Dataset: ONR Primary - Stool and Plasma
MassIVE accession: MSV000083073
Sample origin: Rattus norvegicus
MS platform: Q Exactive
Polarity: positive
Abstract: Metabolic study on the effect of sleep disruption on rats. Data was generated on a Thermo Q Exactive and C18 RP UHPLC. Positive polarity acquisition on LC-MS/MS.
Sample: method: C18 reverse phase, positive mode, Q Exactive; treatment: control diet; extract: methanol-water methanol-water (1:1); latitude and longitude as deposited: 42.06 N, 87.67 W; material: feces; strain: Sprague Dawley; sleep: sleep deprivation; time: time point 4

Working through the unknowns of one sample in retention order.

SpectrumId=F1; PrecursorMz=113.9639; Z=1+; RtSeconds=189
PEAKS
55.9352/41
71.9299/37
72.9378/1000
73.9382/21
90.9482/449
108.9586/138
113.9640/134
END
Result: Reads as iron adduct ion (FeC2H4NO+). Estimated probability 0.97.

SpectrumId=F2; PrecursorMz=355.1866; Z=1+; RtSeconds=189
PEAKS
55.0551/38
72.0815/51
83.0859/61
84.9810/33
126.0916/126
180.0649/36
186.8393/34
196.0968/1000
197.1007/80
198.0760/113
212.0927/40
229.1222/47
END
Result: Fragments with one fitting formula: 126.0916 C7H12NO+, 83.0859 C6H11+, 72.0815 C4H10N+. Ranked ion formulas (unconfirmed): C17H27N2O6+, score 0.25. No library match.

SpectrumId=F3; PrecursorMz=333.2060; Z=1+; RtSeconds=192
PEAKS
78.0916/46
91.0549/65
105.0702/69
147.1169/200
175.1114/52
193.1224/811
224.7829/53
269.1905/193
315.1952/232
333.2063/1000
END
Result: Precursor loses H2O to 315.1952, CH2O2 + H2O to 269.1905. Assigned ions: 315.1952 C20H27O3+, 269.1905 C19H25O+, 193.1224 C12H17O2+, 147.1169 C11H15+, 105.0702 C8H9+, 91.0549 C7H7+. Tentatively Marrubiin, CC1CC2OC(=O)C3(C)CCCC(C)(C23)C1(O)CCc1ccoc1 or a related isomer (C20H28O4, [M+H]+). Estimated probability 0.54.
Candidates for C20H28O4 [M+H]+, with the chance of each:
  49% Marrubiin, CC1CC2OC(=O)C3(C)CCCC(C)(C23)C1(O)CCc1ccoc1
  23% CC1CCC2C3(C)CCCC2(OC3=O)C1(C)CCC1=CC(=O)OC1
  4% CC(=CC1CC(C)=CC(=O)O1)CCCC(C)C1=CC(=O)C(C)(C)O1
  24% other

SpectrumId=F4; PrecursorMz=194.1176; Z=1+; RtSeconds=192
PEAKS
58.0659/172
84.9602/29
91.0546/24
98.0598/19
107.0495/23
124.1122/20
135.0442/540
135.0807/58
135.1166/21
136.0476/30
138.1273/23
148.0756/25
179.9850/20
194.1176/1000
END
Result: Precursor loses C3H9N to 135.0442. [M]+ of C11H16NO2; best candidate, uncertain: (4-carboxyphenyl)methyl-trimethylazanium, C[N+](C)(C)Cc1ccc(C(=O)O)cc1. Estimated probability 0.55.
Candidates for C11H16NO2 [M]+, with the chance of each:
  55% (4-carboxyphenyl)methyl-trimethylazanium, C[N+](C)(C)Cc1ccc(C(=O)O)cc1
  6% (3-carboxyphenyl)methyl-trimethylazanium, C[N+](C)(C)Cc1cccc(C(=O)O)c1
  39% other

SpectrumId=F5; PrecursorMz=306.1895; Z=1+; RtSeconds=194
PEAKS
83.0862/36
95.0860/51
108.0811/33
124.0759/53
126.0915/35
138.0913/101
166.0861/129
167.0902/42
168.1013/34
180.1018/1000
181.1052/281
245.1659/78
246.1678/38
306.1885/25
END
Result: Tentative composition C17H25N2O3+. What was isolated is the M+1 isotope of that ion. Estimated probability 0.77.

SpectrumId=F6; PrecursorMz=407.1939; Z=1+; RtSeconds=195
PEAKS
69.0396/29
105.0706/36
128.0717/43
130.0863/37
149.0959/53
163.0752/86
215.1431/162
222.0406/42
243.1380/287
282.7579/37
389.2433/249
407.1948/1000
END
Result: Fragments with one fitting formula: 130.0863 C6H12NO2+, 105.0706 C8H9+. No formula scored well. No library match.

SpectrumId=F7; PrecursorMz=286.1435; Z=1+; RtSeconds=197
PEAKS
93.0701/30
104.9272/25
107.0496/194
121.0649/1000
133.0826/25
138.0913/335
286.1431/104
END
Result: [M+H]+ of C17H19NO3, probably 3-(4-hydroxyphenyl)-N-[2-(4-hydroxyphenyl)ethyl]propanamide, O=C(CCc1ccc(O)cc1)NCCc1ccc(O)cc1. Estimated probability 0.72.
Candidates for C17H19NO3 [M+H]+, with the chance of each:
  72% 3-(4-hydroxyphenyl)-N-[2-(4-hydroxyphenyl)ethyl]propanamide, O=C(CCc1ccc(O)cc1)NCCc1ccc(O)cc1
  28% other

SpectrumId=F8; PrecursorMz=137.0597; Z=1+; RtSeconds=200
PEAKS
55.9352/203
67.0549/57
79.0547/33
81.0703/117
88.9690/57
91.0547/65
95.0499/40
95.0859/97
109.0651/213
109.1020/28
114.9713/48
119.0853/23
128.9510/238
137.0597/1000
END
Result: Precursor loses CO to 109.0651, C2H2O to 95.0499, CH2O2 to 91.0547. Composition C8H9O2+; not identified further.

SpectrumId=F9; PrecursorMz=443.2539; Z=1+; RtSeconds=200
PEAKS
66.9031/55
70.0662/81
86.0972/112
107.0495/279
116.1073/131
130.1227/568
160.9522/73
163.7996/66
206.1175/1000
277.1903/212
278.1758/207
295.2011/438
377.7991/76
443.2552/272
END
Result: Fragment formulas: 295.2011 C16H27N2O3+, 206.1175 C12H16NO2+, 130.1227 C7H16NO+. C25H35N2O5+; most likely C25H34N2O5 as [M+H]+. No structure assigned. Estimated probability 0.80.
Candidates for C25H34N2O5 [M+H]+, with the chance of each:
  18% O=C(CCc1ccc(O)cc1)NCCCN(CCCCO)C(=O)CCc1ccc(O)cc1 (in silico)
  82% other

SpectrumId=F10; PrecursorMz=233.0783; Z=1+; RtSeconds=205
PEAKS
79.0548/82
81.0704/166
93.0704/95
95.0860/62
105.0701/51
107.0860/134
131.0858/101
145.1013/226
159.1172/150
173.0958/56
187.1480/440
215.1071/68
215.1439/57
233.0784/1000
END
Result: Fragment formulas: 131.0858 C10H11+, 107.0860 C8H11+, 81.0704 C6H9+. C11H14NaO4+; most likely C11H14O4 as [M+Na]+. No structure assigned. Estimated probability 0.85.
Candidates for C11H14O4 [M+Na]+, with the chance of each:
  13% COc1ccc(CCC(=O)O)cc1OC
  87% other

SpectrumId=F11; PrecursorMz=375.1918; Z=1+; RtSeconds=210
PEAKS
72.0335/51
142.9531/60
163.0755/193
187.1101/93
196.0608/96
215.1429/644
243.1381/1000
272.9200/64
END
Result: Tentative composition C20H27N2O5+. Estimated probability 0.59.

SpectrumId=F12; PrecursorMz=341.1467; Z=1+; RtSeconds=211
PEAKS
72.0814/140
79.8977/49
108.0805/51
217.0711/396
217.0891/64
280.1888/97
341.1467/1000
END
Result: Tentative composition C17H22N2NaO4+. Estimated probability 0.72.

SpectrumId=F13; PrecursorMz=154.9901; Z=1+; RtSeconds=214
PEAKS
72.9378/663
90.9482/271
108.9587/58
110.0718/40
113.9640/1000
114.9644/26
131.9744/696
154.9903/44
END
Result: Likely inorganic or metal-containing ion. Estimated probability 0.80.

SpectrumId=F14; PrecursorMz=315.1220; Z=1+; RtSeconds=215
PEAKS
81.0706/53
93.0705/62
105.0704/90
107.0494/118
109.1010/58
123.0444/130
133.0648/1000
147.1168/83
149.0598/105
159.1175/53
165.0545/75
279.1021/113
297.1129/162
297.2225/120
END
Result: Precursor loses H2O to 297.1129, 2 H2O to 279.1021. Tentatively 6-Hydroxyenterolactone, O=C1OCC(Cc2cccc(O)c2)C1Cc1cc(O)ccc1O or a related isomer (C18H18O5, [M+H]+). Estimated probability 0.52.
Candidates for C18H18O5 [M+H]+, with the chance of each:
  26% 5-Hydroxyenterolactone, O=C1OCC(Cc2cccc(O)c2)C1Cc1cc(O)cc(O)c1
  10% 4'-Hydroxyenterolactone, O=C1OCC(Cc2ccc(O)c(O)c2)C1Cc1cccc(O)c1
  8% 4-Hydroxyenterolactone, O=C1OCC(Cc2cccc(O)c2)C1Cc1ccc(O)c(O)c1
  4% 6'-Hydroxyenterolactone, O=C1OCC(Cc2cc(O)ccc2O)C1Cc1cccc(O)c1
  4% 6-Hydroxyenterolactone, O=C1OCC(Cc2cccc(O)c2)C1Cc1cc(O)ccc1O
  48% other

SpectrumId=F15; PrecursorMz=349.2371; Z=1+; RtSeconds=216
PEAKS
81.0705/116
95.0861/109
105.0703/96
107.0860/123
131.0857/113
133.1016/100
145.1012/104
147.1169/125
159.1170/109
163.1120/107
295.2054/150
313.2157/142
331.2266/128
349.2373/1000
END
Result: Precursor loses H2O to 331.2266, 2 H2O to 313.2157, 3 H2O to 295.2054. Tentatively Alfadolone, CC12CC(=O)C3C(CCC4CC(O)CCC43C)C1CCC2C(=O)CO or a related isomer (C21H32O4, [M+H]+). Estimated probability 0.67.
Candidates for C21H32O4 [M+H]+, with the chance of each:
  29% Alfadolone, CC12CC(=O)C3C(CCC4CC(O)CCC43C)C1CCC2C(=O)CO
  20% CC(=O)C1(O)CCC2C3CCC4CC(O)CCC4(C)C3C(=O)CC21C
  7% CC(=O)C1CCC2C3CCC4CC(O)C(O)CC4(C)C3C(=O)CC12C
  44% other

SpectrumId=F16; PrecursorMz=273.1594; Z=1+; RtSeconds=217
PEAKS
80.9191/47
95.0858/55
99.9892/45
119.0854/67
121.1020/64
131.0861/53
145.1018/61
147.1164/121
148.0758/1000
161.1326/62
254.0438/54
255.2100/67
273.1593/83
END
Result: Main product ions: 148.0758 C9H10NO+, 147.1164 C11H15+, 121.1020 C9H13+, 119.0854 C9H11+. Tentative composition C16H21N2O2+. Estimated probability 0.70.

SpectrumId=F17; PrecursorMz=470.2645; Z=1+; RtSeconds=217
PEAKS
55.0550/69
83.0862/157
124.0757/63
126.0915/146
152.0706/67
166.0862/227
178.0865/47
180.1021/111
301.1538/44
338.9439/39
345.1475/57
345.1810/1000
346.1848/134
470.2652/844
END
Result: Tentative composition C26H36N3O5+. Possibly formed in the source. Estimated probability 0.82.

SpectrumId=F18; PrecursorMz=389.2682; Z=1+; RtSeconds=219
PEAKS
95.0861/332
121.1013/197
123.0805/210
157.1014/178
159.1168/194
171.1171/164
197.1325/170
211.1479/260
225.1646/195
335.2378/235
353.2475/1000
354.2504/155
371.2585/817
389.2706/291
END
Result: Precursor loses H2O to 371.2585, 2 H2O to 353.2475, 3 H2O to 335.2378. Main product ions: 371.2585 C24H35O3+, 353.2475 C24H33O2+, 211.1479 C16H19+, 95.0861 C7H11+. [M+H-2H2O]+ of C24H40O6; probably CC(CCC(=O)O)C1CCC2C3C(O)C(O)C4CC(O)CCC4(C)C3CC(O)C12C or a near isomer. Estimated probability 0.81.
Candidates, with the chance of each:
  11% 3beta,7alpha,12alpha-Trihydroxychol-5-en-24-oic Acid, CC(CCC(=O)O)C1CCC2C3C(O)C=C4CC(O)CCC4(C)C3CC(O)C12C as [M+H-H2O]+
  5% CC(CCC(=O)O)C1CCC2C3C(O)C(O)C4CC(O)CCC4(C)C3CC(O)C12C as [M+H-2H2O]+
  4% CC(CCC(=O)O)C1CCC2C3C(=O)C(O)C4CC(O)CCC4(C)C3CCC12C as [M+H-H2O]+
  80% other

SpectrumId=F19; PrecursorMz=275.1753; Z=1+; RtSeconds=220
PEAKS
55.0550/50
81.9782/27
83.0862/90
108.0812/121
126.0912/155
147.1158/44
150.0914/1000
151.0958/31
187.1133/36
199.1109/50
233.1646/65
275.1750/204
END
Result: Fragment formulas: 150.0914 C9H12NO+, 126.0912 C7H12NO+, 108.0812 C7H10N+. C16H23N2O2+; most likely C16H22N2O2 as [M+H]+. No structure assigned. Estimated probability 0.72.

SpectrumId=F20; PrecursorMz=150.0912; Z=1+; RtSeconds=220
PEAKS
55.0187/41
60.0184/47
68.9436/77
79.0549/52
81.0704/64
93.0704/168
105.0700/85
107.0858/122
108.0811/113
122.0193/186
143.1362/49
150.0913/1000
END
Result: Precursor loses C2H2O to 108.0811, HNCO to 107.0858, CH3NO to 105.0700. Assigned ions: 108.0811 C7H10N+, 107.0858 C8H11+, 105.0700 C8H9+, 93.0704 C7H9+. C9H12NO+; most likely C9H11NO as [M+H]+. No structure assigned. Estimated probability 0.71.

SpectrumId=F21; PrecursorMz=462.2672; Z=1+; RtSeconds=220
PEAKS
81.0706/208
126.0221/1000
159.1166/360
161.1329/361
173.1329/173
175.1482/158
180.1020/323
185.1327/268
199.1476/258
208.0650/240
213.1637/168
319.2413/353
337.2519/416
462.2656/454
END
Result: Main product ions: 337.2519 C24H33O+, 126.0221 C2H8NO3S+. Tentative composition C26H40NO4S+. Estimated probability 0.64.

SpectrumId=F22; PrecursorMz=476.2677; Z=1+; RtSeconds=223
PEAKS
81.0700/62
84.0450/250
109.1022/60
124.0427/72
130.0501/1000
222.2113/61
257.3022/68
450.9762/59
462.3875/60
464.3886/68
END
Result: Fragments with one fitting formula: 130.0501 C5H8NO3+, 84.0450 C4H6NO+, 81.0700 C6H9+. Ranked ion formulas (unconfirmed): C23H42NO7S+, score 0.59. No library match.

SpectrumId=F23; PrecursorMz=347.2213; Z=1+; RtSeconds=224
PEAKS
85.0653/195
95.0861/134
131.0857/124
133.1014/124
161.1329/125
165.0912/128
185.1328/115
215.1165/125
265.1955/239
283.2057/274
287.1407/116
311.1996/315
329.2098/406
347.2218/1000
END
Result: Precursor loses CH2O2 + H2O to 283.2057. Peaks explained: 283.2057 C20H27O+, 265.1955 C20H25+, 165.0912 C10H13O2+, 161.1329 C12H17+, 95.0861 C7H11+, 85.0653 C5H9O+. Composition C21H31O4+; not identified further. Estimated probability 0.98.

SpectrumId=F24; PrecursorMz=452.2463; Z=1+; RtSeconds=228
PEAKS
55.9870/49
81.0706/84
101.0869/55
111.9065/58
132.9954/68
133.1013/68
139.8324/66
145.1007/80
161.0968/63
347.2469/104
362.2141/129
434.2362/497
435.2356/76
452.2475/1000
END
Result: Precursor loses H2O to 434.2362. Ranked ion formulas (unconfirmed): C24H38NO5S+, score 0.69. If right, neutral C24H37NO5S, [M+H]+. Assuming C24H38NO5S+: fragment formulas: 434.2362 C24H36NO4S+, 145.1007 C11H13+, 81.0706 C6H9+. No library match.

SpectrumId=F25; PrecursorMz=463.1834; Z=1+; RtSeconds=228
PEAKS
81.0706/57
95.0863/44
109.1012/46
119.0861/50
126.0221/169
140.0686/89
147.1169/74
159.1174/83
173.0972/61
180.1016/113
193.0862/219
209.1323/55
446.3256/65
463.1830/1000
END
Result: [M+Na]+ of C24H28N2O6; best candidate, uncertain: Diferuloyl putrescine, COc1cc(C=CC(=O)NCCCCNC(=O)C=Cc2ccc(O)c(OC)c2)ccc1O. This scan alone may not settle the call. Estimated probability 0.59.
Candidates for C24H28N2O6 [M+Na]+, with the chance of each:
  59% Diferuloyl putrescine, COc1cc(C=CC(=O)NCCCCNC(=O)C=Cc2ccc(O)c(OC)c2)ccc1O
  4% COc1ccc(C=CC(=O)NCCCCNC(=O)C=Cc2ccc(OC)c(O)c2)cc1O
  37% other

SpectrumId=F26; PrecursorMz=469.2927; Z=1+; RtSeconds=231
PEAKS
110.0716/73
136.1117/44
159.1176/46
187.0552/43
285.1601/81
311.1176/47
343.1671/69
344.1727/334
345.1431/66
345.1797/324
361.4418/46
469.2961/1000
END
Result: Composition C27H42NaO5+; not identified further. This ion alone may not settle the call.

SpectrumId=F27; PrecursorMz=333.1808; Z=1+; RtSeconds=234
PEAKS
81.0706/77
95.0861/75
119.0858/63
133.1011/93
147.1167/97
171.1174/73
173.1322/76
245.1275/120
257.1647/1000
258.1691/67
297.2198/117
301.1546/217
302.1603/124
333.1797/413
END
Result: Precursor loses CH4O to 301.1546. Fragment formulas: 301.1546 C17H21N2O3+, 257.1647 C16H21N2O+, 173.1322 C13H17+, 147.1167 C11H15+, 133.1011 C10H13+, 81.0706 C6H9+. Tentative composition C18H25N2O4+. Estimated probability 0.76.

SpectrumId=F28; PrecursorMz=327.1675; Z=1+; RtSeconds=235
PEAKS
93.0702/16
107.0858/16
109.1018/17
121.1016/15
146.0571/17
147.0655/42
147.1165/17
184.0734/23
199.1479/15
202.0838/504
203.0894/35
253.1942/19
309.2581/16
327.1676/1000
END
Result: Tentative composition C17H24N2NaO3+. This scan alone may not settle the call. Estimated probability 0.79.

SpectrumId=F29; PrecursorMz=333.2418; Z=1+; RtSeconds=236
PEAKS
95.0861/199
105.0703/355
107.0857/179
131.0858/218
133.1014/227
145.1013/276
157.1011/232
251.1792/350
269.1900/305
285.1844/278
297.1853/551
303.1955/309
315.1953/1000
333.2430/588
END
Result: Composition C21H33O3+; not identified further. This scan alone may not settle the call. Estimated probability 0.98.
Candidates, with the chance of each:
  26% Alfaxalone, CC(=O)C1CCC2C3CCC4CC(O)CCC4(C)C3C(=O)CC12C as [M+H]+
  13% Pregnanetriolone, CC(O)C1(O)CCC2C3CCC4CC(O)CCC4(C)C3C(=O)CC21C as [M+H-H2O]+
  13% Tetrahydrocorticosterone, CC12CC(O)C3C(CCC4CC(O)CCC43C)C1CCC2C(=O)CO as [M+H-H2O]+
  12% 21-Hydroxypregnenolone, CC12CCC(O)CC1=CCC1C2CCC2(C)C(C(=O)CO)CCC12 as [M+H]+
  36% other
